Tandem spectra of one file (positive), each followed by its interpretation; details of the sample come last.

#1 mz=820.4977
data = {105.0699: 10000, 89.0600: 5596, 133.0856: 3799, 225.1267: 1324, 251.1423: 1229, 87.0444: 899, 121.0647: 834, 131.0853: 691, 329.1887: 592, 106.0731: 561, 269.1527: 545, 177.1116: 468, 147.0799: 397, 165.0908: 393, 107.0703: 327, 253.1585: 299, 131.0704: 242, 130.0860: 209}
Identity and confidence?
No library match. No confident formula. By mass alone: 133.0856 C6H13O3+, 131.0853 C10H11+, 121.0647 C8H9O+, 105.0699 C8H9+, 89.0600 C4H9O2+, 87.0444 C4H7O2+. Possible markers: 133.0856 (polyethylene glycol unit), 89.0600 (polyethylene glycol unit). Observed at 2.4 min.

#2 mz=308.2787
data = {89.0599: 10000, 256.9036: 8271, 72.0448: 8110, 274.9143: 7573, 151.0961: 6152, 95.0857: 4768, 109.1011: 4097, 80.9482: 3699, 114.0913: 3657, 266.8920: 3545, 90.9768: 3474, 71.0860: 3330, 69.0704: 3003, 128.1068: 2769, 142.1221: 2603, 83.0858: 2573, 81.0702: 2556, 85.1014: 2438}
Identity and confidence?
Ion formula probably C16H38NO4+. This ion alone may not settle the call. (p = 0.78). Observed at 2.5 min.
Assigned peaks: 69.0704: C5H9+ | 71.0860: C5H11+ | 81.0702: C6H9+ | 83.0858: C6H11+ | 85.1014: C6H13+ | 95.0857: C7H11+ | 109.1011: C8H13+ | 151.0961: C6H15O4+

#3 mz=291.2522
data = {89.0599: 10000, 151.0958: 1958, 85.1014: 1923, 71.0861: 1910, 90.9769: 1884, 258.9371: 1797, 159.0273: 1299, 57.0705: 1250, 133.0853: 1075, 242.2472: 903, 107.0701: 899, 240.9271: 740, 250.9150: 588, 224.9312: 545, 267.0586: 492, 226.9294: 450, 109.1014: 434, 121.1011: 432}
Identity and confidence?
[M+H]+ of C16H34O4; a weak lead is 2-[2-(2-decoxyethoxy)ethoxy]ethanol, CCCCCCCCCCOCCOCCOCCO or something close to it. Likely class: Organooxygen compounds. (p = 0.69). Observed at 2.5 min.
Chance of each structure for C16H34O4 [M+H]+: 2-[2-(2-decoxyethoxy)ethoxy]ethanol, CCCCCCCCCCOCCOCCOCCO: 0.69 | other: 0.31
Assigned peaks: 57.0705: C4H9+ | 71.0861: C5H11+ | 85.1014: C6H13+ | 107.0701: C4H11O3+ | 109.1014: C8H13+ | 151.0958: C6H15O4+

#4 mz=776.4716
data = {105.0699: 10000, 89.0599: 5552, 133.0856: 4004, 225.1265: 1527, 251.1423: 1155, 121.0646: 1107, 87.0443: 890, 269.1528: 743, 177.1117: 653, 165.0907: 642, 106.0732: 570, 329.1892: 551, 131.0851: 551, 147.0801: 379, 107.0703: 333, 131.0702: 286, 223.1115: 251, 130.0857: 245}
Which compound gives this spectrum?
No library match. No confident formula. By mass alone: 133.0856 C6H13O3+, 131.0851 C10H11+, 121.0646 C8H9O+, 105.0699 C8H9+, 89.0599 C4H9O2+, 87.0443 C4H7O2+. Possible markers: 133.0856 (polyethylene glycol unit), 89.0599 (polyethylene glycol unit). Observed at 2.5 min.

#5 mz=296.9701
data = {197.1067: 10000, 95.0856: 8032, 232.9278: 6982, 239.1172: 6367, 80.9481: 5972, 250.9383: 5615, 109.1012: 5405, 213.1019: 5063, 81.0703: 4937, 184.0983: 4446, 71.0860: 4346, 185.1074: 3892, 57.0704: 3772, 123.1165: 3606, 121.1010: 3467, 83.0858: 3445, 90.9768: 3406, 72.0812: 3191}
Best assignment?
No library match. No confident formula. By mass alone: 95.0856 C7H11+, 83.0858 C6H11+, 81.0703 C6H9+, 72.0812 C4H10N+, 71.0860 C5H11+, 57.0704 C4H9+. Observed at 2.5 min.

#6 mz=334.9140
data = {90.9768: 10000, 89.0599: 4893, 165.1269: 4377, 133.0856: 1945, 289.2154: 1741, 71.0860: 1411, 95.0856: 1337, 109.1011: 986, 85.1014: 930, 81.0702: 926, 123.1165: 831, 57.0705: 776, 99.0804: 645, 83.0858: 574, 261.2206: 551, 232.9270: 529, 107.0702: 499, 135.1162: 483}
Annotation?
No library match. No confident formula. By mass alone: 133.0856 C6H13O3+, 109.1011 C8H13+, 99.0804 C6H11O+, 95.0856 C7H11+, 89.0599 C4H9O2+, 85.1014 C6H13+, 83.0858 C6H11+, 81.0702 C6H9+, 71.0860 C5H11+, 57.0705 C4H9+. Possible markers: 133.0856 (polyethylene glycol unit), 89.0599 (polyethylene glycol unit). Observed at 2.5 min.

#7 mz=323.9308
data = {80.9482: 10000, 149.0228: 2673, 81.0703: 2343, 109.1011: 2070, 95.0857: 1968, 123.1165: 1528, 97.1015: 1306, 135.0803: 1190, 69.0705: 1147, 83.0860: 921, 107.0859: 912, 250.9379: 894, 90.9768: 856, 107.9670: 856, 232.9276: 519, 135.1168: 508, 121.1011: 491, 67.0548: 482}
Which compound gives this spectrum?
Likely inorganic or metal-containing ion. This scan alone may not settle the call. (p = 0.78). Observed at 2.5 min.

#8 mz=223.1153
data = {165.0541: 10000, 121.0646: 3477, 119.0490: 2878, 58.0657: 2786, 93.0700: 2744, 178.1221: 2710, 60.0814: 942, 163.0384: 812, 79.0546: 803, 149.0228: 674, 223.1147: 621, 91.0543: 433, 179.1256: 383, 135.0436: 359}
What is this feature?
Ion formula probably C12H16NO3+. The selected precursor is its M+1 isotope peak. (p = 0.84). Observed at 2.5 min.

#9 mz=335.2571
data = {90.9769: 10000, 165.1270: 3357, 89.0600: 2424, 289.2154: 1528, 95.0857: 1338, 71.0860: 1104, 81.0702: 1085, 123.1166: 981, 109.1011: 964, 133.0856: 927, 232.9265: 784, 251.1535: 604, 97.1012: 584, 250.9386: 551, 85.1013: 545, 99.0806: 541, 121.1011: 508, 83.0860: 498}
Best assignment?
Ion formula probably C21H35O3+. (p = 0.69). Observed at 2.5 min.
Assigned peaks: 71.0860: C5H11+ | 81.0702: C6H9+ | 83.0860: C6H11+ | 85.1013: C6H13+ | 95.0857: C7H11+ | 97.1012: C7H13+ | 99.0806: C6H11O+ | 109.1011: C8H13+ | 165.1270: C11H17O+ | 289.2154: C19H29O2+ (C2H6O lost)

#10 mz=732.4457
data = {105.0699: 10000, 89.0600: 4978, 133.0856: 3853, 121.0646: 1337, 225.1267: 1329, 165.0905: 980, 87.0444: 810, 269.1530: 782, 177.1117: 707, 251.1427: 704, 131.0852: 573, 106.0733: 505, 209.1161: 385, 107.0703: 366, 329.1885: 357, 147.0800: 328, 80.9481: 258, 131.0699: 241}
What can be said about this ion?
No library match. No confident formula. By mass alone: 133.0856 C6H13O3+, 131.0852 C10H11+, 121.0646 C8H9O+, 105.0699 C8H9+, 89.0600 C4H9O2+, 87.0444 C4H7O2+. Possible markers: 133.0856 (polyethylene glycol unit), 89.0600 (polyethylene glycol unit). Observed at 2.5 min.

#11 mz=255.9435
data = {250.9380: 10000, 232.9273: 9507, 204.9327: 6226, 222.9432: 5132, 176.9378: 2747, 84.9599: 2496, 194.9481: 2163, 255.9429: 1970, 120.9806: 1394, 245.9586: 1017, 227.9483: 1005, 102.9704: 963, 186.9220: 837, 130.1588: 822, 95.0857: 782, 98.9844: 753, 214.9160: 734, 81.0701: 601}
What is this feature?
Likely inorganic or metal-containing ion. (p = 0.80). Observed at 2.6 min.

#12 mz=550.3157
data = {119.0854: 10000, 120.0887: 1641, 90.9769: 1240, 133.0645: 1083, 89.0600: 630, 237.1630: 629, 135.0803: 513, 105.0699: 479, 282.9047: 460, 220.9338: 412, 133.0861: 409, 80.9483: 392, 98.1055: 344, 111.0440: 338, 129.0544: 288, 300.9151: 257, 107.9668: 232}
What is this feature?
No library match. No confident formula. By mass alone: 135.0803 C9H11O+, 119.0854 C9H11+, 89.0600 C4H9O2+. Observed at 2.6 min.

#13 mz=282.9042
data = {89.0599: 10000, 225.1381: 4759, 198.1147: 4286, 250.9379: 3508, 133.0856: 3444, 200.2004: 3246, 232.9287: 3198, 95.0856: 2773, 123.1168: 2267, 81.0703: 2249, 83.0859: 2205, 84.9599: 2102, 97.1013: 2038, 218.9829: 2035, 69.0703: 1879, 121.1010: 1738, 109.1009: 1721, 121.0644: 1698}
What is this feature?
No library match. No confident formula. By mass alone: 81.0703 C6H9+, 69.0703 C5H9+. Observed at 2.6 min.

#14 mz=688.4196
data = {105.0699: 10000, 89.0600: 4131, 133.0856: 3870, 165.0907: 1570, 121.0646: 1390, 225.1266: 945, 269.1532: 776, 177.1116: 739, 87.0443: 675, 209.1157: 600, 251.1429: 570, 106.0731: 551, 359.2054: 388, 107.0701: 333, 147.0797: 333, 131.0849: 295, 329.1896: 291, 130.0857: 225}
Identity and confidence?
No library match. No confident formula. By mass alone: 133.0856 C6H13O3+, 121.0646 C8H9O+, 105.0699 C8H9+, 89.0600 C4H9O2+, 87.0443 C4H7O2+. Possible markers: 133.0856 (polyethylene glycol unit), 89.0600 (polyethylene glycol unit). Observed at 2.6 min.

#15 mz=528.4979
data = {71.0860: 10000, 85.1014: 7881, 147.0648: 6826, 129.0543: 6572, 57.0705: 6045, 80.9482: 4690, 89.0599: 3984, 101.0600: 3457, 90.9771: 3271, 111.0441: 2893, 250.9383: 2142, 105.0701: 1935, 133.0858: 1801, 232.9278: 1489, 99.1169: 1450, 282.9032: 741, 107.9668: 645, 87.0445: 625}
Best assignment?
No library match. No confident formula. By mass alone: 133.0858 C6H13O3+, 129.0543 C6H9O3+, 111.0441 C6H7O2+, 105.0701 C8H9+, 101.0600 C5H9O2+, 99.1169 C7H15+, 89.0599 C4H9O2+, 87.0445 C4H7O2+, 85.1014 C6H13+, 71.0860 C5H11+. Possible markers: 133.0858 (polyethylene glycol unit), 89.0599 (polyethylene glycol unit). Observed at 2.7 min.

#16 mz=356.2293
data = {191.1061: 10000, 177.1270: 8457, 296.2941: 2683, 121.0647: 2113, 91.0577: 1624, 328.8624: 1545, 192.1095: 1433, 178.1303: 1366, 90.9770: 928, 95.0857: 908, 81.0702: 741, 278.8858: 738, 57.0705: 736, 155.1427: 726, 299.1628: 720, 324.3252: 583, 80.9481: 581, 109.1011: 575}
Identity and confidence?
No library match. No confident formula. By mass alone: 155.1427 C10H19O+, 121.0647 C8H9O+, 109.1011 C8H13+, 95.0857 C7H11+, 81.0702 C6H9+, 57.0705 C4H9+. Observed at 2.7 min.

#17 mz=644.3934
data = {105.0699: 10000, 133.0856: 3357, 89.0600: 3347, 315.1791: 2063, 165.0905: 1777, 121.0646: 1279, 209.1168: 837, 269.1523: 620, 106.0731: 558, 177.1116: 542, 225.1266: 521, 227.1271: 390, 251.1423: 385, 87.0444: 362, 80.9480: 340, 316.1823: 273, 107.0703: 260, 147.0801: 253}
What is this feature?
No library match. No confident formula. By mass alone: 133.0856 C6H13O3+, 121.0646 C8H9O+, 105.0699 C8H9+, 89.0600 C4H9O2+. Possible markers: 133.0856 (polyethylene glycol unit), 89.0600 (polyethylene glycol unit). Observed at 2.7 min.

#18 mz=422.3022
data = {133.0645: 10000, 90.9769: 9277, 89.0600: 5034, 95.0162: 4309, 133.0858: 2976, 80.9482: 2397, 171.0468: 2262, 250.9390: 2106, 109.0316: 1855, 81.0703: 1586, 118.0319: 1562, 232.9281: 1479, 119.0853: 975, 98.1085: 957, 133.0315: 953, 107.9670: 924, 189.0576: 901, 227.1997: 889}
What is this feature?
Ion formula probably C23H45KNO3+. This ion alone may not settle the call. Much of the strong signal is not assigned to this ion. Observed at 2.7 min.

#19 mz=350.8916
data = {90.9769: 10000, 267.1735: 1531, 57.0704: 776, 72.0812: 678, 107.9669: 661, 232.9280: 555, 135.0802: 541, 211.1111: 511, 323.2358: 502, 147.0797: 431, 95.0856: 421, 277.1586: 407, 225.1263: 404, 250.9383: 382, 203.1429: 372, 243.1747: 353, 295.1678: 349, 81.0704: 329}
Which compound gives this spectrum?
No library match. No confident formula. By mass alone: 135.0802 C9H11O+, 72.0812 C4H10N+, 57.0704 C4H9+. Observed at 2.7 min.

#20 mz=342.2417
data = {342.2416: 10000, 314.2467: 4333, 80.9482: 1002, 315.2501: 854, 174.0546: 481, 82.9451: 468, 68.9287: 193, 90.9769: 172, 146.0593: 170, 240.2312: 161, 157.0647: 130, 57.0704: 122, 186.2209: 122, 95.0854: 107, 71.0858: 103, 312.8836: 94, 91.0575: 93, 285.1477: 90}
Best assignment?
[M+H]+ of C22H31NO2; a weak lead is 4-(dodecylamino)naphthalene-1,2-dione, CCCCCCCCCCCCNC1=CC(=O)C(=O)c2ccccc21 or something close to it. (p = 0.61). Observed at 2.7 min.
Chance of each structure for C22H31NO2 [M+H]+: 4-(dodecylamino)naphthalene-1,2-dione, CCCCCCCCCCCCNC1=CC(=O)C(=O)c2ccccc21: 0.61 | other: 0.39
Assigned peaks: 174.0546: C10H8NO2+ | 314.2467: C21H32NO+ (CO lost) | 342.2416: C22H32NO2+ (precursor)

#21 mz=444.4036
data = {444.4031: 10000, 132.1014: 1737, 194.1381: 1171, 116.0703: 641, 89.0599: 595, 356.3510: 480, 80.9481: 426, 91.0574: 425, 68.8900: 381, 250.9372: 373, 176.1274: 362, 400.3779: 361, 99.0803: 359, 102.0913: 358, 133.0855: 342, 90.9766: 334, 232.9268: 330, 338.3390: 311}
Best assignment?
Ion formula probably C26H54NO4+. (p = 0.69). Observed at 2.8 min.
Chance of each structure for C26H54NO4 [M]+: CCCCCCCCC=CCCCCCCCC[N+](CCO)(CCO)CCOCCO (in silico): 0.15 | other: 0.85
Assigned peaks: 99.0803: C6H11O+ | 102.0913: C5H12NO+ | 116.0703: C5H10NO2+ | 132.1014: C6H14NO2+ | 176.1274: C8H18NO3+ | 194.1381: C8H20NO4+ | 356.3510: C22H46NO2+ (C4H8O2 lost) | 400.3779: C24H50NO3+ (C2H4O lost) | 444.4031: C26H54NO4+ (precursor)

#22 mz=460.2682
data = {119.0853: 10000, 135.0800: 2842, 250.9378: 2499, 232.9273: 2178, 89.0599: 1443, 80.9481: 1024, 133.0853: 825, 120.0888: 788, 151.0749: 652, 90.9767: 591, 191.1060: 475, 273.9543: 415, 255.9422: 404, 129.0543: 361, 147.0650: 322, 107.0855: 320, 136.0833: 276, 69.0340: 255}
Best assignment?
C27H34N5O2+; most likely C27H33N5O2 as [M+H]+. No structure assigned. This scan alone may not settle the call. (p = 0.70). Observed at 2.8 min.
Assigned peaks: 119.0853: C9H11+ | 135.0800: C9H11O+ | 151.0749: C9H11O2+ | 191.1060: C12H15O2+

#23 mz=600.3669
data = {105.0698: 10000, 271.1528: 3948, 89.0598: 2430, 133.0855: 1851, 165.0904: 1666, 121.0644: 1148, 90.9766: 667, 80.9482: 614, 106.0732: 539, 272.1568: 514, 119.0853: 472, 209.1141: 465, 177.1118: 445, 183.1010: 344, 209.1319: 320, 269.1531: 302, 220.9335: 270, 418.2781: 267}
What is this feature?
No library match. No confident formula. By mass alone: 121.0644 C8H9O+, 105.0698 C8H9+, 89.0598 C4H9O2+. Possible markers: 89.0598 (polyethylene glycol unit). Observed at 2.8 min.

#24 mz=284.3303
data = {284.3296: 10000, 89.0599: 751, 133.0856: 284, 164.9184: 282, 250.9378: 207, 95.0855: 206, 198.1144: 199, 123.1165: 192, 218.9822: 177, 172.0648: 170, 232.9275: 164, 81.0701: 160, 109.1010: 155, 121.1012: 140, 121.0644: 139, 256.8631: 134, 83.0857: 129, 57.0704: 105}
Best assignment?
Ion formula probably C19H42N+. The call may need more than this one scan. Observed at 2.8 min.

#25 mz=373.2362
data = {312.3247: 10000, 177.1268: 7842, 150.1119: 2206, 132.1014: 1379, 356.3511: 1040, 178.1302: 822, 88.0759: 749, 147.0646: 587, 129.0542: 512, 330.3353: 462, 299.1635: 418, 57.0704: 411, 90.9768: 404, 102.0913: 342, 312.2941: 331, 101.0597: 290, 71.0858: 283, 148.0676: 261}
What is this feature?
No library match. No confident formula. By mass alone: 150.1119 C6H16NO3+, 129.0542 C6H9O3+, 88.0759 C4H10NO+. Observed at 2.8 min.

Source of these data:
Sample origin: Mus musculus
Acquired on: Q Exactive Plus
Study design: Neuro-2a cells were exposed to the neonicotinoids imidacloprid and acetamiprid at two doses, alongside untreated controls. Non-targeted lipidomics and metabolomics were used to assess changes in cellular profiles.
Strain: Neuro-2a
Material: cells
Treatment: acetamiprid
Data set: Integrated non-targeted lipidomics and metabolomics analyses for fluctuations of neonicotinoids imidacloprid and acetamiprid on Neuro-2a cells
